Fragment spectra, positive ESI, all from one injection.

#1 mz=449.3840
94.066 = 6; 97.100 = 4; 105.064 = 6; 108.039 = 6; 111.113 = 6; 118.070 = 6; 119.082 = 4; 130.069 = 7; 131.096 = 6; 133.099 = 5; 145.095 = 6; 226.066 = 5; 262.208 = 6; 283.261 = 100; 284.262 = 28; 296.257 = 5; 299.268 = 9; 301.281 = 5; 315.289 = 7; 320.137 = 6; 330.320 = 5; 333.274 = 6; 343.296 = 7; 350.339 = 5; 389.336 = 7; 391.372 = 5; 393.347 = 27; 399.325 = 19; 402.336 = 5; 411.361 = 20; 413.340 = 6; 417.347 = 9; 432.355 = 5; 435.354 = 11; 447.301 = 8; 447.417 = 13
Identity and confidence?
Fragments with one fitting formula: 145.095 C6H13N2O2+, 105.064 C3H9N2O2+, 94.066 C6H8N+. Candidate ion formulas, none certain: C26H49N4O2+ (62% of fragment height). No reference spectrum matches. RT 1881 s.

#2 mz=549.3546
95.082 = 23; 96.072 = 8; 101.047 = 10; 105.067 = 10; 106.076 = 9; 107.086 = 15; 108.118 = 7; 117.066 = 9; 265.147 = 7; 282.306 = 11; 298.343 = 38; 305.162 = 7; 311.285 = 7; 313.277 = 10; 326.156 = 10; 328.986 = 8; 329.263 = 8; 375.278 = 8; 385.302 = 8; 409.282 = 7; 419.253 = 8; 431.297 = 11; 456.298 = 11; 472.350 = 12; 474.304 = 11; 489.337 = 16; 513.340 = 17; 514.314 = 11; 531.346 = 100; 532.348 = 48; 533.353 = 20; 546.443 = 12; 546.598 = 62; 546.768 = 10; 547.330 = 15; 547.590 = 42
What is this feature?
Mass differences fit H2O + NH3 to 514.314. Fragments with one fitting formula: 107.086 C8H11+. Formula: undetermined. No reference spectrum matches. RT 1868 s.

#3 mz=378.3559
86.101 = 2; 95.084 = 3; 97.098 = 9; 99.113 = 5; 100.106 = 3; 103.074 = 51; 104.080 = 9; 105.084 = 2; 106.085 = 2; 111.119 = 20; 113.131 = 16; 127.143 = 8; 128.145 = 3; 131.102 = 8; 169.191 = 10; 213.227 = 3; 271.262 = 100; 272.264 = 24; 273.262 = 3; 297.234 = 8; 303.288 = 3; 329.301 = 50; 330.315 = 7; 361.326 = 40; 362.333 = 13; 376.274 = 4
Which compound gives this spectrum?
Mass differences fit NH3 to 361.326. Ion C21H48NO4+, likely [M+NH4]+ of C21H44O4; structure open. Some main peaks are unassigned, so the spectrum may be mixed. RT 1980 s.

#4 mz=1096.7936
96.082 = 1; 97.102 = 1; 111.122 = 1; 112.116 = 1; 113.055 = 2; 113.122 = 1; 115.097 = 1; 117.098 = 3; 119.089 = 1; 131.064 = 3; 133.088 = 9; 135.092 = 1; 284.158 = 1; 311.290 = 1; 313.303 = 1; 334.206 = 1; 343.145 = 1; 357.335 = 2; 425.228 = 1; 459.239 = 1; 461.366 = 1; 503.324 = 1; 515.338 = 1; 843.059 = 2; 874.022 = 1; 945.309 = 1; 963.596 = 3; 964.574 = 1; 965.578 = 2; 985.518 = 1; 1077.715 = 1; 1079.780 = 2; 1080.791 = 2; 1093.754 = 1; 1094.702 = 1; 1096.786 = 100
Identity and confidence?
The ion is C54H114NO20+. This scan alone may not settle the call. RT 1931 s.

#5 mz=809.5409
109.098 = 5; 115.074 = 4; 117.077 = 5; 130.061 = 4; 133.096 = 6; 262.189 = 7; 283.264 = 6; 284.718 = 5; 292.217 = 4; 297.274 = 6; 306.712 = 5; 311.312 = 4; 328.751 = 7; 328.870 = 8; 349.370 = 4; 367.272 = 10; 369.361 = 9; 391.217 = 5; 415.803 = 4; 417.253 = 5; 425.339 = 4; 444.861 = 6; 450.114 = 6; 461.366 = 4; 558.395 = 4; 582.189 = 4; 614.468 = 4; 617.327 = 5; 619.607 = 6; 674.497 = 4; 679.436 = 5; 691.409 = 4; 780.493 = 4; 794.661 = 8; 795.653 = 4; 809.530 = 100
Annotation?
Ion formula probably C40H82KO13+. Another ion of the same compound would help confirm this. RT 1962 s.

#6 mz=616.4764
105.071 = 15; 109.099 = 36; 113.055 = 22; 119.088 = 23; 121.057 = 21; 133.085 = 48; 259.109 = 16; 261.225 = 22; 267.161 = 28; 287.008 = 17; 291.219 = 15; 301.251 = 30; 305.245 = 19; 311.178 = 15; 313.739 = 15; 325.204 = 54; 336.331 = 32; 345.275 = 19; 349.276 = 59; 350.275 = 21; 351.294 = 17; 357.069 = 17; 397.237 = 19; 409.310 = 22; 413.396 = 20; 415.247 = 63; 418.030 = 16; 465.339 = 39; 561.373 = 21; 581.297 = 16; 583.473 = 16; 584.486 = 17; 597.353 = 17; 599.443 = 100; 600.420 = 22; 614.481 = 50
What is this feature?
Mass differences fit NH3 to 599.443, C8H13NO5 to 413.396. Formula: undetermined. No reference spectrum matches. RT 1857 s.

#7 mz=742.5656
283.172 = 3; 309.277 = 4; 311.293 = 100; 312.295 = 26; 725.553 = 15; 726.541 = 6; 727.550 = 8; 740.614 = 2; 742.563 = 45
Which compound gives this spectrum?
Tentatively CCCCCCCCCCCCCCCCCC(=O)OCCOCCOCCOCCOCCOCCOCCOCCOCCOCCO or a related isomer (C38H76O12, [M+NH4]+). Likely class: Fatty Acyls. RT 1997 s.
Candidates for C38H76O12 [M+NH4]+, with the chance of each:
- CCCCCCCCCCCCCCCCCC(=O)OCCOCCOCCOCCOCCOCCOCCOCCOCCOCCO, p=65%
- other, p=35%

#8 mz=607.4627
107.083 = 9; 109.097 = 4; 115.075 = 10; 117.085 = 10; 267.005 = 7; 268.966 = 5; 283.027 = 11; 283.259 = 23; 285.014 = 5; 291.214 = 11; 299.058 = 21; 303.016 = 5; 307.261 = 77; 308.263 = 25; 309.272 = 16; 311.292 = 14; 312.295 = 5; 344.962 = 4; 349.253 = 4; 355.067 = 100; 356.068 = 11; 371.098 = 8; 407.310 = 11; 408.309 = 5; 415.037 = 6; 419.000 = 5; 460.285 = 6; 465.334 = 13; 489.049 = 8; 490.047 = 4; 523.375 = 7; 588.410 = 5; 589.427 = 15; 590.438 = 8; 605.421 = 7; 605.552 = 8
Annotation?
Likely siloxane background ion. This scan alone may not settle the call. RT 1853 s.

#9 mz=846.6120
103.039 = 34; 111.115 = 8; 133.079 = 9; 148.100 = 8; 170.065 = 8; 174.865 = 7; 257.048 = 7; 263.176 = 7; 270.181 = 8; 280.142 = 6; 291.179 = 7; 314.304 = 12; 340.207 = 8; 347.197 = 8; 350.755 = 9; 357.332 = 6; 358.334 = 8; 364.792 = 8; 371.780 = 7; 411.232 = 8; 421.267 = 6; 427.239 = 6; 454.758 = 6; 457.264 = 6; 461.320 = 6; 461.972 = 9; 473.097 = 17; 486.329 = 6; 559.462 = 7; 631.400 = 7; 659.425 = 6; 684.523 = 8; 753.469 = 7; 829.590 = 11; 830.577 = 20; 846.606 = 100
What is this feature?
Fragments with one fitting formula: 111.115 C8H15+. Formula: undetermined. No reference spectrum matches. RT 1929 s.

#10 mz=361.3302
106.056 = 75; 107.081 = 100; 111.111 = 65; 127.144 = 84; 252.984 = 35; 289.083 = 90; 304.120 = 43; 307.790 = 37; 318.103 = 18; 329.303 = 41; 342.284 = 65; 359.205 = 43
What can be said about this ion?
Mass differences fit CH4O to 329.303. The ion is C21H45O4+. Another ion of the same compound would help confirm this. Some main peaks are unassigned, so the spectrum may be mixed. RT 1982 s.

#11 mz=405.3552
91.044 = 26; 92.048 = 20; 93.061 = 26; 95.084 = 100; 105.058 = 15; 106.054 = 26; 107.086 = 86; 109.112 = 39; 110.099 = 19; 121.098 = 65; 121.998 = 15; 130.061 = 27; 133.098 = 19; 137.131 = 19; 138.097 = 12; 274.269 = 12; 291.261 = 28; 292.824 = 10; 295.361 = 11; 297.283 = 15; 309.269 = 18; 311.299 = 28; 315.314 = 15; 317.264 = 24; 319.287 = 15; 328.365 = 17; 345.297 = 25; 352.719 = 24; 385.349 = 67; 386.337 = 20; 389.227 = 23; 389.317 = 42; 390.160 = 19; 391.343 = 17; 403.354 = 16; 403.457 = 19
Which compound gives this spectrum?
Ion formula probably C23H49O5+. Another ion of the same compound would help confirm this. Some main peaks are unassigned, so the spectrum may be mixed. RT 1954 s.

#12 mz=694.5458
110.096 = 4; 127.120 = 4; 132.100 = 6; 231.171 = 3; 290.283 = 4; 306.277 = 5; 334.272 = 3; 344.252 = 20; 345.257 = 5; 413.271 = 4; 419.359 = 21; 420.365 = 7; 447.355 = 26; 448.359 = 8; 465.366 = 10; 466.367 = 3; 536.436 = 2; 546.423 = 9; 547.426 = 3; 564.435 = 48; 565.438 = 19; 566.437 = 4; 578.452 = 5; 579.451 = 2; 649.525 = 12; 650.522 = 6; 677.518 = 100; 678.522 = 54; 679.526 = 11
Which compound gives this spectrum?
Mass differences fit NH3 to 677.518, CH3NO to 649.525. Candidate ion formulas, none certain: C37H76NO10+ (97% of fragment height); C44H72NO5+ (93% of fragment height); C43H72N3O4+ (97% of fragment height). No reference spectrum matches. RT 1907 s.

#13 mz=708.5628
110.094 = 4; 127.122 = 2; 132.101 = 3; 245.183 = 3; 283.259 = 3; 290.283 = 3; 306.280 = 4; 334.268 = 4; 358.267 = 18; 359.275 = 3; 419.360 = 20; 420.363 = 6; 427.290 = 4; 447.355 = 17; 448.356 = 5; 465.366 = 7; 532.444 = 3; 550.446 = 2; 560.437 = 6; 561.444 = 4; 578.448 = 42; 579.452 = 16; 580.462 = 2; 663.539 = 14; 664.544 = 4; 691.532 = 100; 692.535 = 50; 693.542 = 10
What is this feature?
Mass differences fit NH3 to 691.532, CH3NO to 663.539. Formula: undetermined. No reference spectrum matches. RT 1939 s.

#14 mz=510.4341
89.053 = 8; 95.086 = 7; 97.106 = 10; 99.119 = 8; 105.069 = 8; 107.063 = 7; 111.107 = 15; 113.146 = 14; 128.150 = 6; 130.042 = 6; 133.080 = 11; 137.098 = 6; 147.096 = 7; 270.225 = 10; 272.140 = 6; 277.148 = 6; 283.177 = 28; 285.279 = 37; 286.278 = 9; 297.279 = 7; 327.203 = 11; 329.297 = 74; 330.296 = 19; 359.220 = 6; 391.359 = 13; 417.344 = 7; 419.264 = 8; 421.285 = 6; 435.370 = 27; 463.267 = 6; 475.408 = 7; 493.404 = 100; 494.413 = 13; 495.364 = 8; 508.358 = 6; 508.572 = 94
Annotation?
Mass differences fit NH3 to 493.404. Fragments with one fitting formula: 95.086 C7H11+. Formula: undetermined. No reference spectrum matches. RT 1890 s.

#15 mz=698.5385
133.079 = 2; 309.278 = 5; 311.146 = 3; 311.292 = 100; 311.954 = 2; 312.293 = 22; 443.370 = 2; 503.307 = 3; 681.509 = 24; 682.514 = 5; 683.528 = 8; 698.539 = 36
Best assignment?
Mass differences fit NH3 to 681.509. Tentatively CCCCCCCCCCCCCCCCCC(=O)OCCOCCOCCOCCOCCOCCOCCOCCOCCO or a related isomer (C36H72O11, [M+NH4]+). RT 2000 s.
Candidates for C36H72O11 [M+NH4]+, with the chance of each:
- CCCCCCCCCCCCCCCCCC(=O)OCCOCCOCCOCCOCCOCCOCCOCCOCCO, p=66%
- other, p=34%

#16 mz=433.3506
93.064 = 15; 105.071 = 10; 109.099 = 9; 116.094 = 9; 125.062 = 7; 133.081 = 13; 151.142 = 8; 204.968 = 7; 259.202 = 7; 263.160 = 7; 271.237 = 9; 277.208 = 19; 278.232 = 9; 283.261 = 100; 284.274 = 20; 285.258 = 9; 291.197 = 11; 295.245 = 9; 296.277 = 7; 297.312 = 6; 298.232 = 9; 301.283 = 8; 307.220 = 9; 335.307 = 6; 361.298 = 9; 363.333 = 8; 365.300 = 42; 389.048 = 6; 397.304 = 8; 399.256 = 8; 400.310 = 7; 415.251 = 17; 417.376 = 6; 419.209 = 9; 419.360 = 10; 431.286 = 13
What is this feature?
Ion formula probably C24H49O6+. RT 1886 s.
Candidates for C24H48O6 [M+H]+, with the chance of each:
- 2-[2-[2-(2-hydroxyethoxy)ethoxy]ethoxy]ethyl hexadecanoate, CCCCCCCCCCCCCCCC(=O)OCCOCCOCCOCCO, p=21%
- other, p=79%

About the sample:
Sample origin: Bacteria (unidentified marine isolate)
Acquired on: micrOTOF-Q II
Study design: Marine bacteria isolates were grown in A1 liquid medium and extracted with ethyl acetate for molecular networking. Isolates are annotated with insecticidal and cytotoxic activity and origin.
Material: bacterial culture extract
Insecticidal activity class: C
Extract: ethyl acetate
Method: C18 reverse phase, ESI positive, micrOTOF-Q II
Medium: A1 liquid medium
Data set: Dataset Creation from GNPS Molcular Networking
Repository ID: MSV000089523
